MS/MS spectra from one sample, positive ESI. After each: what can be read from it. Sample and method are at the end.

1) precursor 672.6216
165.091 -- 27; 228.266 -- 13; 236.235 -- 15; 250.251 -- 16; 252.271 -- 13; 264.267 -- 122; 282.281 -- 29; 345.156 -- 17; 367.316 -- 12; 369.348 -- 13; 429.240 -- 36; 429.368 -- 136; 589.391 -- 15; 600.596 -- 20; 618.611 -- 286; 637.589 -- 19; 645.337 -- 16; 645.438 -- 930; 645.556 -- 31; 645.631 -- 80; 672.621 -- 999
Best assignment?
Best ion formula, uncertain: C42H83NNaO3+. A better scan would help confirm this. RT 529 s.

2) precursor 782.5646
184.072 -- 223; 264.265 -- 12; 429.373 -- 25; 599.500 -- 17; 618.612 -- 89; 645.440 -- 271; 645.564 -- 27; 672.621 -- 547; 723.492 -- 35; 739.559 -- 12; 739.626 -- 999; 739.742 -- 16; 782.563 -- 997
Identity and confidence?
Best ion formula, uncertain: C44H81NO8P+. Much of the strong signal is not assigned to this ion. RT 529 s.

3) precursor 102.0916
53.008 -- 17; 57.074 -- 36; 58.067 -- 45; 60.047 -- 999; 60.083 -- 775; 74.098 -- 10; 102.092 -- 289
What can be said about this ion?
Best ion formula, uncertain: C5H12NO+. RT 530 s.

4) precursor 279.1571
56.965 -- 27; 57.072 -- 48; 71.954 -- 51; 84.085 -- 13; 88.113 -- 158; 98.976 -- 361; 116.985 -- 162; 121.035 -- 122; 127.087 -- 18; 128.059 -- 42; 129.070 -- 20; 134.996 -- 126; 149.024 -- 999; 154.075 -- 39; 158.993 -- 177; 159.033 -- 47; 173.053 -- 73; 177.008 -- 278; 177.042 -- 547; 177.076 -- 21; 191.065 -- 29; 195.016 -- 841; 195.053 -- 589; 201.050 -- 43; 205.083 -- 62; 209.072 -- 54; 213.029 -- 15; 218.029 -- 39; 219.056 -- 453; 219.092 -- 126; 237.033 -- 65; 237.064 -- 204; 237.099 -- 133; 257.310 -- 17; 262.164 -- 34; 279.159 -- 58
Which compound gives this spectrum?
C16H23O4+; most likely C16H22O4 as [M+H]+. No structure assigned. Much of the strong signal is not assigned to this ion. RT 531 s.

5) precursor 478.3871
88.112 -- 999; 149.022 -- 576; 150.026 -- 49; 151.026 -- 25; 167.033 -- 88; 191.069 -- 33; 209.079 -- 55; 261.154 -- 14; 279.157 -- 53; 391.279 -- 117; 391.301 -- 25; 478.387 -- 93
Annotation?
Best ion formula, uncertain: C29H52NO4+. Confidence 0.83. RT 533 s.
Peak assignments: 88.112 C5H14N+; 149.022 C8H5O3+; 167.033 C8H7O4+; 209.079 C11H13O4+; 279.157 C16H23O4+ (C13H29N lost); 478.387 C29H52NO4+ precursor

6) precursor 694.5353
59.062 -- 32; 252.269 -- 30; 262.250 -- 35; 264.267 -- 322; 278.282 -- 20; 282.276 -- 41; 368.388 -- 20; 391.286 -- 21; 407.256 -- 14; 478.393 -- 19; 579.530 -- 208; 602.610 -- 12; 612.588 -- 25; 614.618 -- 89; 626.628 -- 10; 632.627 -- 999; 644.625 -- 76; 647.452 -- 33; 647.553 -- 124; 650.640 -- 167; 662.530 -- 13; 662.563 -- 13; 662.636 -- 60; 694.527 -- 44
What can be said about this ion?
Composition C37H77NO8P+; not identified further. A better scan would help confirm this. Much of the strong signal is not assigned to this ion. RT 534 s.

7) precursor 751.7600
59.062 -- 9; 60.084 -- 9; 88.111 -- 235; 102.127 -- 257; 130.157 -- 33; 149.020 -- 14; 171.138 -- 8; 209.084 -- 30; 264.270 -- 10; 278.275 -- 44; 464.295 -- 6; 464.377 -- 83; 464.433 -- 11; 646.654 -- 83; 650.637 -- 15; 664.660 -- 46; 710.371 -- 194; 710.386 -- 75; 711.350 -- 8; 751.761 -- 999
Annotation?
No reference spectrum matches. Formula: undetermined. By mass alone: 102.127 C6H16N+, 88.111 C5H14N+. RT 542 s.

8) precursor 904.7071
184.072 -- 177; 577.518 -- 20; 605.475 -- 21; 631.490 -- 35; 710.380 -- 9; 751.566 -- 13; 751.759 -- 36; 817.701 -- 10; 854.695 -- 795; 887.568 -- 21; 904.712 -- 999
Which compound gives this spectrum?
Best ion formula, uncertain: C54H99NO7P+. Confidence 0.52. RT 542 s.
Peak assignments: 184.072 C5H15NO4P+; 854.695 C50H97NO7P+ (C4H2 lost); 904.712 C54H99NO7P+ precursor

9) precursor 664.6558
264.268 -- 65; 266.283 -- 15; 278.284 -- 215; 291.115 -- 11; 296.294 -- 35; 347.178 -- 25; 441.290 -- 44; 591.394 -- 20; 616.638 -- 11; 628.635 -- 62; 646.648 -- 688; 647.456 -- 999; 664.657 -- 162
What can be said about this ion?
Composition C43H86NO3+; not identified further. RT 544 s.

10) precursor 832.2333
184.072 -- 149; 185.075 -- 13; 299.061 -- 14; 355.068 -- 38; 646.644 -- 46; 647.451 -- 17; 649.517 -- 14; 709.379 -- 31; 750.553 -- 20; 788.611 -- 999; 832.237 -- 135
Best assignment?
Reads as siloxane background ion. A better scan would help confirm this. Confidence 0.93. RT 545 s.

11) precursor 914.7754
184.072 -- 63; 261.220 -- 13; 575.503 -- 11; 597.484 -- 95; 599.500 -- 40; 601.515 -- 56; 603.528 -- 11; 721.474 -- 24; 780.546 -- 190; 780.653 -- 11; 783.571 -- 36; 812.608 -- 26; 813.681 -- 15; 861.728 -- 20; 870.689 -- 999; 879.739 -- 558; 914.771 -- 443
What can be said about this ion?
Best ion formula, uncertain: C57H104NO7+. A better scan would help confirm this. Much of the strong signal is not assigned to this ion. RT 550 s.

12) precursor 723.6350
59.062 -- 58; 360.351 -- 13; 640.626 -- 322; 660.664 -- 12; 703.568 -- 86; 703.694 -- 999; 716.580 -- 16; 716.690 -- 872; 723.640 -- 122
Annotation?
Best ion formula, uncertain: C47H83N2O3+. Another ion of the same compound would help confirm this. Much of the strong signal is not assigned to this ion. RT 555 s.

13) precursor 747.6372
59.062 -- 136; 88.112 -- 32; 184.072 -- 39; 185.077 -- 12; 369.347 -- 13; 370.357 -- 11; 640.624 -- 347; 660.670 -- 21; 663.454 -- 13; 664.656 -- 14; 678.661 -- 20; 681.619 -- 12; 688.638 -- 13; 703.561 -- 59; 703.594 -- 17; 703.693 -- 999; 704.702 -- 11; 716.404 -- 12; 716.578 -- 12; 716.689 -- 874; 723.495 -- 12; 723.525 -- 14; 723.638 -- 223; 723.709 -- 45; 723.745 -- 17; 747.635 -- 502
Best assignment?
Best ion formula, uncertain: C49H83N2O3+. Another ion of the same compound would help confirm this. Much of the strong signal is not assigned to this ion. RT 555 s.

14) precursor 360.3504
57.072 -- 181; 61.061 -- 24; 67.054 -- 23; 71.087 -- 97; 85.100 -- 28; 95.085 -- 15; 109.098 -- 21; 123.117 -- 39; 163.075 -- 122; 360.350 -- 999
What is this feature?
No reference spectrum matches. Formula: undetermined. By mass alone: 123.117 C9H15+, 95.085 C7H11+, 85.100 C6H13+, 67.054 C5H7+. RT 556 s.

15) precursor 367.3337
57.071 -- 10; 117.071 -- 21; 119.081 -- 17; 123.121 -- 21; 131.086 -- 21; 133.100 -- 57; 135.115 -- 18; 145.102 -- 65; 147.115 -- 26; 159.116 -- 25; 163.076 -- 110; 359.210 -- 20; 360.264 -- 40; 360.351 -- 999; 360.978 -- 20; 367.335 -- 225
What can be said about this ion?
Best ion formula, uncertain: C27H43+. Possibly formed in the source. Much of the strong signal is not assigned to this ion. RT 556 s.

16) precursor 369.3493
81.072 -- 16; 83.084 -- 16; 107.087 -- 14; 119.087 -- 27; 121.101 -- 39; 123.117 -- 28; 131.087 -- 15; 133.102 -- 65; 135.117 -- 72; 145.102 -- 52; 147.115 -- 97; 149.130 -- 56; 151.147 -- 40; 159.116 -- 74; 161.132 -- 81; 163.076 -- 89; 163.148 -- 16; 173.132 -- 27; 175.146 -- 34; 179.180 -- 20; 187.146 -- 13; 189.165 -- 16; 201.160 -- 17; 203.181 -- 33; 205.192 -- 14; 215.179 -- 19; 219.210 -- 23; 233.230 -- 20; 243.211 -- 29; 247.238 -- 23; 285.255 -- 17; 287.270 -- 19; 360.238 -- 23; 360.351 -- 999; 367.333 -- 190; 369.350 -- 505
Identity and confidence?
Composition C27H45+; not identified further. Possibly formed in the source. Much of the strong signal is not assigned to this ion. RT 556 s.

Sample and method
Organism: Homo sapiens
Sample: material: plasma
Project: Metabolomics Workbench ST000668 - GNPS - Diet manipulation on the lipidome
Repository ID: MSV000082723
